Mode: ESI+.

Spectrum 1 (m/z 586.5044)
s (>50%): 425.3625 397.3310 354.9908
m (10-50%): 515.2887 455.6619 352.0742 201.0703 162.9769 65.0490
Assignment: Best ion formula, uncertain: C34H68NO6+. RT 1.6 min. Energy setting: 23.

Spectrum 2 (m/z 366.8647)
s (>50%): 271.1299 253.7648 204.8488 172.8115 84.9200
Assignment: Reads as inorganic or metal-containing ion. Confidence 0.65. RT 1.2 min. Energy setting: 23.

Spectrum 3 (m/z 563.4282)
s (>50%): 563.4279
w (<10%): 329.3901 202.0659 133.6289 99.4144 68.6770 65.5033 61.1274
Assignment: Composition C32H60NaO6+; not identified further. This ion alone may not settle the call. RT 1.0 min. Energy setting: 23.

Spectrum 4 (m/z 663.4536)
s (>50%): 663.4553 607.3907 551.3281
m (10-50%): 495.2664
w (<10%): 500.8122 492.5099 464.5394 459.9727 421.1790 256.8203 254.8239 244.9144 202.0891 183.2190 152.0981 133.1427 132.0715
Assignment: Likely Tris(2,4-di-tert-butylphenyl)phosphate, CC(C)(C)c1ccc(OP(=O)(Oc2ccc(C(C)(C)C)cc2C(C)(C)C)Oc2ccc(C(C)(C)C)cc2C(C)(C)C)c(C(C)(C)C)c1 (C42H63O4P, [M+H]+). Likely class: Organic phosphoric acids and derivatives. Confidence 0.76. RT 1.6 min. Energy setting: 23.
Annotated peaks: 495.2664: C30H40O4P+; 551.3281: C34H48O4P+; 607.3907: C38H56O4P+ (C4H8 lost); 663.4553: C42H64O4P+ precursor
Ranked candidates for C42H63O4P [M+H]+: 0.76 Tris(2,4-di-tert-butylphenyl)phosphate, CC(C)(C)c1ccc(OP(=O)(Oc2ccc(C(C)(C)C)cc2C(C)(C)C)Oc2ccc(C(C)(C)C)cc2C(C)(C)C)c(C(C)(C)C)c1; 0.24 not listed

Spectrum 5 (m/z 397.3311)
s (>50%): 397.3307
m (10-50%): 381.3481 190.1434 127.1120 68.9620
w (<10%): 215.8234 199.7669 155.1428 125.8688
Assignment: Best ion formula, uncertain: C24H45O4+. This scan alone may not settle the call. RT 1.4 min. Energy setting: 23.

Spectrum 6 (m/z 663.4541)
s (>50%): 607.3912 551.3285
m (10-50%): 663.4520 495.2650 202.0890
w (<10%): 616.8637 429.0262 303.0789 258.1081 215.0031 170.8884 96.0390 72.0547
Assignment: Likely Tris(2,4-di-tert-butylphenyl)phosphate, CC(C)(C)c1ccc(OP(=O)(Oc2ccc(C(C)(C)C)cc2C(C)(C)C)Oc2ccc(C(C)(C)C)cc2C(C)(C)C)c(C(C)(C)C)c1 (C42H63O4P, [M+H]+). Likely class: Organic phosphoric acids and derivatives. Confidence 0.75. RT 1.0 min. Energy setting: 23.
Annotated peaks: 303.0789: C16H16O4P+; 495.2650: C30H40O4P+; 551.3285: C34H48O4P+; 607.3912: C38H56O4P+ (C4H8 lost); 663.4520: C42H64O4P+ precursor
Ranked candidates for C42H63O4P [M+H]+: 0.75 Tris(2,4-di-tert-butylphenyl)phosphate, CC(C)(C)c1ccc(OP(=O)(Oc2ccc(C(C)(C)C)cc2C(C)(C)C)Oc2ccc(C(C)(C)C)cc2C(C)(C)C)c(C(C)(C)C)c1; 0.25 not listed

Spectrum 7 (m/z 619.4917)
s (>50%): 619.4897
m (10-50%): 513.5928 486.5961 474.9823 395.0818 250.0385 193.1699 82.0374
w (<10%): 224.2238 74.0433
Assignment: Best ion formula, uncertain: C36H68NaO6+. This ion alone may not settle the call. RT 1.3 min. Energy setting: 23.

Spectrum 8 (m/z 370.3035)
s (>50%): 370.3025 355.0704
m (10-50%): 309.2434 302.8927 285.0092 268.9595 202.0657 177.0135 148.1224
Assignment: Best ion formula, uncertain: C22H41O4+. The selected precursor is its M+1 isotope peak. RT 1.1 min. Energy setting: 23.

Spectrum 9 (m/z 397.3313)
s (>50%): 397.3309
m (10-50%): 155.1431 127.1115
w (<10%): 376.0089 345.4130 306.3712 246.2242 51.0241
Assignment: Best ion formula, uncertain: C24H45O4+. Possibly formed in the source. RT 1.0 min. Energy setting: 23.

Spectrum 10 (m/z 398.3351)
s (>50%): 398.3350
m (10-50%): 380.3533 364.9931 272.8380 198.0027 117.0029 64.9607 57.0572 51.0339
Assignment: Best ion formula, uncertain: C24H45O4+. The selected precursor is its M+1 isotope peak. RT 1.3 min. Energy setting: 23.

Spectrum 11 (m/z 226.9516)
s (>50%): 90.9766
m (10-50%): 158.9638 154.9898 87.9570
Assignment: Reads as inorganic or metal-containing ion. Confidence 0.65. RT 1.4 min. Energy setting: 23.

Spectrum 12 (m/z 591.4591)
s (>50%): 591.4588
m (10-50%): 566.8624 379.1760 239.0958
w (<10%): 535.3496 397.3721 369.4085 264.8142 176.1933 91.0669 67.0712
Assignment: Best ion formula, uncertain: C34H64NaO6+. This ion alone may not settle the call. RT 0.9 min. Energy setting: 23.

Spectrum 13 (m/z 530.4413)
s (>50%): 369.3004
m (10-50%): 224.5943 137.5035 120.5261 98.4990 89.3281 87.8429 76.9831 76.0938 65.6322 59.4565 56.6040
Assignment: Best ion formula, uncertain: C30H60NO6+. Some main peaks are unassigned, so the spectrum may be mixed. RT 1.0 min. Energy setting: 23.

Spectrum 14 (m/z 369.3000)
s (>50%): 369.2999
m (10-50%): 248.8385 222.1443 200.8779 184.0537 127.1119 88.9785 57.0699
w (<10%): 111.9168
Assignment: Best ion formula, uncertain: C22H41O4+. Possibly formed in the source. RT 1.0 min. Energy setting: 23.

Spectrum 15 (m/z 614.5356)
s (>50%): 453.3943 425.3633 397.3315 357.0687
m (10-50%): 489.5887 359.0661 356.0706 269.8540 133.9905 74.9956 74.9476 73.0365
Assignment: Best ion formula, uncertain: C36H72NO6+. This scan alone may not settle the call. Some main peaks are unassigned, so the spectrum may be mixed. RT 1.0 min. Energy setting: 23.

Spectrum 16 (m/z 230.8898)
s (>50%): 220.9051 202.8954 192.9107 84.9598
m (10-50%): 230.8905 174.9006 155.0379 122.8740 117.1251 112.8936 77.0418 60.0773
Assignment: Reads as inorganic or metal-containing ion. Confidence 0.80. RT 1.2 min. Energy setting: 23.

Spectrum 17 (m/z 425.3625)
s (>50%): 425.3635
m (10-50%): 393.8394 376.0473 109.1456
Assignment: Best ion formula, uncertain: C26H49O4+. Possibly formed in the source. RT 1.4 min. Energy setting: 23.

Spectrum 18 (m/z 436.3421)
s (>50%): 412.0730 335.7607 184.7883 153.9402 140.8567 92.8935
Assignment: Best ion formula, uncertain: C26H46NO4+. Some main peaks are unassigned, so the spectrum may be mixed. The spectrum may be mixed. RT 0.9 min. Energy setting: 23.

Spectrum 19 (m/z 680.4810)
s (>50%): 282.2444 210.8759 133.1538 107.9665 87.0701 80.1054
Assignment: Best ion formula, uncertain: C42H67NO4P+. This ion alone may not settle the call. Some main peaks are unassigned, so the spectrum may be mixed. RT 1.3 min. Energy setting: 23.

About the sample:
Source: Homo sapiens
Instrument: Thermo Orbitrap Exploris 240
Time: 72 hours post infection
Treatment: HCMV infection (TB40/E-GFP)
Material: cultured fibroblast cells
Strain: HFF-hTERT fibroblasts
Sample: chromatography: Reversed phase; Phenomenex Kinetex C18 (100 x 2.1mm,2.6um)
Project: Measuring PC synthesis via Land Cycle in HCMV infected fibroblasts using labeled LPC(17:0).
